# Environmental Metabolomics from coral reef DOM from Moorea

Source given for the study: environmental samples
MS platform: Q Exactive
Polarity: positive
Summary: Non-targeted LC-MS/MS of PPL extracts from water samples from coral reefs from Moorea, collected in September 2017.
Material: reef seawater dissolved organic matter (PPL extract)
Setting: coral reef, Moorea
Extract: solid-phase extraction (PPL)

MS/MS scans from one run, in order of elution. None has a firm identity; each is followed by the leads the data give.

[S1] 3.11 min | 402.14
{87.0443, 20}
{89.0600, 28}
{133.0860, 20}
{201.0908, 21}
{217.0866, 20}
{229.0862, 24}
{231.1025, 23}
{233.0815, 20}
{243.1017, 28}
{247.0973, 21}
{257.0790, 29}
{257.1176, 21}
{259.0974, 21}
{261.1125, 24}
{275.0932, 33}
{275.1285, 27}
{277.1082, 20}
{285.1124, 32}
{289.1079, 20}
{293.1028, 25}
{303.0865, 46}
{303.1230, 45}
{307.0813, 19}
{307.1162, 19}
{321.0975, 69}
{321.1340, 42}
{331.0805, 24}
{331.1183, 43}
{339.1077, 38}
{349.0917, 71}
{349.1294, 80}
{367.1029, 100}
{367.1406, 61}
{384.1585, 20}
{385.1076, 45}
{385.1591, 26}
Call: Fragments with one fitting formula: 133.0860 C6H13O3+, 89.0600 C4H9O2+, 87.0443 C4H7O2+. Commonly read as 133.0860 (polyethylene glycol unit), 89.0600 (polyethylene glycol unit), though other structures fit. Formula: undetermined. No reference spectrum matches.

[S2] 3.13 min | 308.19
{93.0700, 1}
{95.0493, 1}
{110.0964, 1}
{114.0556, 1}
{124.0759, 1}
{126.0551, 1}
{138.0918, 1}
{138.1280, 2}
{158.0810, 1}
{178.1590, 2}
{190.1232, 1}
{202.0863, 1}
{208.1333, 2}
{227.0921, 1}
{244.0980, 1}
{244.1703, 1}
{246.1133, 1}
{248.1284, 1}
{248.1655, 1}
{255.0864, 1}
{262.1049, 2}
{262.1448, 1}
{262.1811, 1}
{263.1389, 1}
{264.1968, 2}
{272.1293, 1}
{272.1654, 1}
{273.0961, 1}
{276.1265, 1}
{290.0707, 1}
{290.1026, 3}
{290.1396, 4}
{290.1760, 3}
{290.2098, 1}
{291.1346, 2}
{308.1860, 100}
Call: Fragments with one fitting formula: 138.1280 C9H16N+, 110.0964 C7H12N+, 95.0493 C6H7O+, 93.0700 C7H9+. Formula: undetermined. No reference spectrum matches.

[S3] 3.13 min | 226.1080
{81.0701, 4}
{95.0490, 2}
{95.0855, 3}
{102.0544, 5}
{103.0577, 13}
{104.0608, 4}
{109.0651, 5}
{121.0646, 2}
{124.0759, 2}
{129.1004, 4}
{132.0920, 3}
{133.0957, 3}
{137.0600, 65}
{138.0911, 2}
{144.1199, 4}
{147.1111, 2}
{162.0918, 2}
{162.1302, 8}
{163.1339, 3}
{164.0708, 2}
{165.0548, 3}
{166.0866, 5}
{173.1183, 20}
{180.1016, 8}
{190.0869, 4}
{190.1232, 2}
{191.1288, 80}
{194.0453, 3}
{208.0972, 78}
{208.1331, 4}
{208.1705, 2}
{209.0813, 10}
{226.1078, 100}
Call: Fragments with one fitting formula: 166.0866 C9H12NO2+, 137.0600 C8H9O2+, 109.0651 C7H9O+, 81.0701 C6H9+. Formula: undetermined. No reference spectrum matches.

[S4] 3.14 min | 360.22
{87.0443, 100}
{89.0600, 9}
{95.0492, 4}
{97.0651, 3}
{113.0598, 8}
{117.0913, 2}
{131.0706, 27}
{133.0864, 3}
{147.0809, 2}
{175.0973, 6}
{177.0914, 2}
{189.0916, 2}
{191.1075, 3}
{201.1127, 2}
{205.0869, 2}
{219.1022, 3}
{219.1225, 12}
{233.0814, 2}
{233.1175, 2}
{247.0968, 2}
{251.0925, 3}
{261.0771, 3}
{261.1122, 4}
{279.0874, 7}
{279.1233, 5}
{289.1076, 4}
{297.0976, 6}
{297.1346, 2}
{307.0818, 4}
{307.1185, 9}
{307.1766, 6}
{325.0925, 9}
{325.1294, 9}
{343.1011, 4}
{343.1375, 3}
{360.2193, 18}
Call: Fragments with one fitting formula: 131.0706 C6H11O3+, 113.0598 C6H9O2+, 89.0600 C4H9O2+, 87.0443 C4H7O2+. Formula: undetermined. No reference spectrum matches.

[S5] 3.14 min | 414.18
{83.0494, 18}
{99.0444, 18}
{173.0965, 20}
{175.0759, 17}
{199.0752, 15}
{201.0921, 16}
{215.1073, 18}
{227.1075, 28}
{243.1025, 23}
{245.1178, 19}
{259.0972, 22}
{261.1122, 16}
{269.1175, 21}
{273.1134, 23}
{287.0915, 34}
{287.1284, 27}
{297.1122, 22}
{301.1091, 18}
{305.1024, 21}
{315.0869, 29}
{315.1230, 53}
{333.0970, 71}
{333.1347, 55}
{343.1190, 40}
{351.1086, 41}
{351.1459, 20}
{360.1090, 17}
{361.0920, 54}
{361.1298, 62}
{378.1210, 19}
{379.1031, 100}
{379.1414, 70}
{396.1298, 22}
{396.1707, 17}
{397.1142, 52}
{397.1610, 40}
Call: Reads as metal adduct ion.

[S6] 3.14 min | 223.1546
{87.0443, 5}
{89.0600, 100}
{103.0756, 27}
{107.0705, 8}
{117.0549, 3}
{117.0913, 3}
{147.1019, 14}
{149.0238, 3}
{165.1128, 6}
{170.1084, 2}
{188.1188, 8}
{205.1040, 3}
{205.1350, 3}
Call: Fragments with one fitting formula: 165.1128 C7H17O4+, 147.1019 C7H15O3+, 107.0705 C4H11O3+, 103.0756 C5H11O2+, 89.0600 C4H9O2+. Commonly read as 89.0600 (polyethylene glycol unit), though other structures fit. Formula: undetermined. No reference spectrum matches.

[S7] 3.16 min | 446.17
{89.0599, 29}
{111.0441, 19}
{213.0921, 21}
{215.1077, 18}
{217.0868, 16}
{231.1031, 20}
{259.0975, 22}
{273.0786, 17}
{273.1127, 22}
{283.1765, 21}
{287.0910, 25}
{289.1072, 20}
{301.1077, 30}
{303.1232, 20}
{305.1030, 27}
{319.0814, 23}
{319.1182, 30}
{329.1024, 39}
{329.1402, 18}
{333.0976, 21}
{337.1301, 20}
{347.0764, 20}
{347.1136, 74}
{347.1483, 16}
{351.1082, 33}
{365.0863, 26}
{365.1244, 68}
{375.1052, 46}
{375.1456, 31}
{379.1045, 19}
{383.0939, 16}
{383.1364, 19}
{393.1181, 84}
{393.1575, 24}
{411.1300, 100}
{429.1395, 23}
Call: Fragments with one fitting formula: 111.0441 C6H7O2+, 89.0599 C4H9O2+. Commonly read as 89.0599 (polyethylene glycol unit), though other structures fit. Formula: undetermined. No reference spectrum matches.

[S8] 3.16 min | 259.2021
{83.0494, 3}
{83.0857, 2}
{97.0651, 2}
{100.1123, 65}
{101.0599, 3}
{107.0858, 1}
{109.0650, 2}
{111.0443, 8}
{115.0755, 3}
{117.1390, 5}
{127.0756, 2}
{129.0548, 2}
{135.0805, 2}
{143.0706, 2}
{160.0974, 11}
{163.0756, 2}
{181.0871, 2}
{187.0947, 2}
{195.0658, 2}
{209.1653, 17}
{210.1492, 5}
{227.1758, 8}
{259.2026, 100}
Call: Fragments with one fitting formula: 160.0974 C7H14NO3+, 117.1390 C6H17N2+, 100.1123 C6H14N+. Formula: undetermined. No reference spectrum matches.

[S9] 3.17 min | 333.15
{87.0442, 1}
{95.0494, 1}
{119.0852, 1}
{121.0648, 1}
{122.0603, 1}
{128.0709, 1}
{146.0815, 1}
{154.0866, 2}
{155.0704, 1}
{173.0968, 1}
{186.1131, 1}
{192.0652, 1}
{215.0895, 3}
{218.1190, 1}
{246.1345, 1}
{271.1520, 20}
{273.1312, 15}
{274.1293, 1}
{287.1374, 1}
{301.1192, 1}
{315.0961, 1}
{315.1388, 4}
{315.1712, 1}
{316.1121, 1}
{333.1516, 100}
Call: Fragments with one fitting formula: 154.0866 C8H12NO2+. Formula: undetermined. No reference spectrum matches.

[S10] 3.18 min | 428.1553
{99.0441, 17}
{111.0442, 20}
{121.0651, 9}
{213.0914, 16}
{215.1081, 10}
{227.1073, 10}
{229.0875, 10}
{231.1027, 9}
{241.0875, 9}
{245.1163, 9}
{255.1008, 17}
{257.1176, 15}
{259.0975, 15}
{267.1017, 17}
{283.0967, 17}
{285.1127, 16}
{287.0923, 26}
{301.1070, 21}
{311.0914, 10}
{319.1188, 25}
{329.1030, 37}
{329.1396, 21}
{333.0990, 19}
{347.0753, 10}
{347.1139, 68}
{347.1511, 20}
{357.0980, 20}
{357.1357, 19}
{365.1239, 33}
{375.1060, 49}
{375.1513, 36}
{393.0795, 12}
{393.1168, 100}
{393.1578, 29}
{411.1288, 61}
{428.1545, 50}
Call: Fragments with one fitting formula: 121.0651 C8H9O+, 111.0442 C6H7O2+, 99.0441 C5H7O2+. Formula: undetermined. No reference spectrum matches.

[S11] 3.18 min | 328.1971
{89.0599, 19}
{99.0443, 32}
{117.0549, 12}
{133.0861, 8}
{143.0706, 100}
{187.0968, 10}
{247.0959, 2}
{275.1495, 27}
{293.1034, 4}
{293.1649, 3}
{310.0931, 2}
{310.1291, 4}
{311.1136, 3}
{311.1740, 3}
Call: Fragments with one fitting formula: 133.0861 C6H13O3+, 117.0549 C5H9O3+, 99.0443 C5H7O2+, 89.0599 C4H9O2+. Commonly read as 89.0599 (polyethylene glycol unit), though other structures fit. Formula: undetermined. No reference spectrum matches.

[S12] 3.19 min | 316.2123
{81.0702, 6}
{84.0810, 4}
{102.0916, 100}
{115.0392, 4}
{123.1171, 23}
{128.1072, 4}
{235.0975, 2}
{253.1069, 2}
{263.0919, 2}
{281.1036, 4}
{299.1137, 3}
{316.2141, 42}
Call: Fragments with one fitting formula: 123.1171 C9H15+, 102.0916 C5H12NO+, 81.0702 C6H9+. Formula: undetermined. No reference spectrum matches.

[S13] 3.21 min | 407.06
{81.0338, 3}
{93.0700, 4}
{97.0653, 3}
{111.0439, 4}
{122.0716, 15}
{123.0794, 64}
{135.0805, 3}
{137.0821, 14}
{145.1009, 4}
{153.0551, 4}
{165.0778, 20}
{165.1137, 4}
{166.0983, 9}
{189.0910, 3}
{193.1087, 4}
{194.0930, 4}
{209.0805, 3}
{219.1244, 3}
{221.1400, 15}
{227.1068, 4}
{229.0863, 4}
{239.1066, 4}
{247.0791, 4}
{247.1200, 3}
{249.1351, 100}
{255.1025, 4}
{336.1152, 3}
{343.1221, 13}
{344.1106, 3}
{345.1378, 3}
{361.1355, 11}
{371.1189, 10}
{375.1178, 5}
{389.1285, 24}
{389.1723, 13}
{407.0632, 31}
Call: Fragments with one fitting formula: 166.0983 C8H12N3O+, 137.0821 C6H9N4+, 122.0716 C6H8N3+. Formula: undetermined. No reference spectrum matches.

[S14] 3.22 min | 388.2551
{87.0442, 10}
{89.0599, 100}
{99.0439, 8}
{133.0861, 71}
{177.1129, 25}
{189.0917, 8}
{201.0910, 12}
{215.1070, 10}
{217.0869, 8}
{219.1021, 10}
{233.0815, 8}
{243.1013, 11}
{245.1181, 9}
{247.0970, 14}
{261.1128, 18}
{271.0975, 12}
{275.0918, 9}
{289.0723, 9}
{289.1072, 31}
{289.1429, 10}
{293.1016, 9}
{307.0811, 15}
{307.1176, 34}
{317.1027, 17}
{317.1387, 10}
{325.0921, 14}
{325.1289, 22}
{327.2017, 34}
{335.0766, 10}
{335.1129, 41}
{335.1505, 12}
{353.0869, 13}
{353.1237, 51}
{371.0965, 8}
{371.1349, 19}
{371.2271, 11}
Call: Fragments with one fitting formula: 133.0861 C6H13O3+, 99.0439 C5H7O2+, 89.0599 C4H9O2+, 87.0442 C4H7O2+. Commonly read as 133.0861 (polyethylene glycol unit), 89.0599 (polyethylene glycol unit), though other structures fit. Formula: undetermined. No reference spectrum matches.

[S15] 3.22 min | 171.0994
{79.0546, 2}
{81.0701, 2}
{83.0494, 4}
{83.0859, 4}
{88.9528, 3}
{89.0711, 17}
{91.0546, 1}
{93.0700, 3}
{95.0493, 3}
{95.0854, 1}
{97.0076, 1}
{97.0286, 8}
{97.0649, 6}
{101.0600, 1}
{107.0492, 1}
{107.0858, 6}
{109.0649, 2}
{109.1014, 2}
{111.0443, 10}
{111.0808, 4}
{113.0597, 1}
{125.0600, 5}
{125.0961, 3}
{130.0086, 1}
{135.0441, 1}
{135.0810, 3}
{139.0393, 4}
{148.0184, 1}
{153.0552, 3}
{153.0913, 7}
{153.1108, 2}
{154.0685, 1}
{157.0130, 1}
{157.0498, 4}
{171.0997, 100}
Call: Fragments with one fitting formula: 125.0600 C7H9O2+, 111.0443 C6H7O2+, 97.0649 C6H9O+, 97.0286 C5H5O2+, 95.0493 C6H7O+. Formula: undetermined. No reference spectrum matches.

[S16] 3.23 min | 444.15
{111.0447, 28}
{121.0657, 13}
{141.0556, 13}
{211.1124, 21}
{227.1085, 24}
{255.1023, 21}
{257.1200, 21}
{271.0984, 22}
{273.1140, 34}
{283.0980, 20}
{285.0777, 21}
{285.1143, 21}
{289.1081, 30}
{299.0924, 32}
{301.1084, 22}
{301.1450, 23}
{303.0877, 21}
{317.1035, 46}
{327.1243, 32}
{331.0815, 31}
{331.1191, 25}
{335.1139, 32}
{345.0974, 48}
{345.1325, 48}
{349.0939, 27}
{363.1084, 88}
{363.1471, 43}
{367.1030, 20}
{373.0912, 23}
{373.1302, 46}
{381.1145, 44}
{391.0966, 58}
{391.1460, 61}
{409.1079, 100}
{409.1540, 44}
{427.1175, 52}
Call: Fragments with one fitting formula: 111.0447 C6H7O2+. Formula: undetermined. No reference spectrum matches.
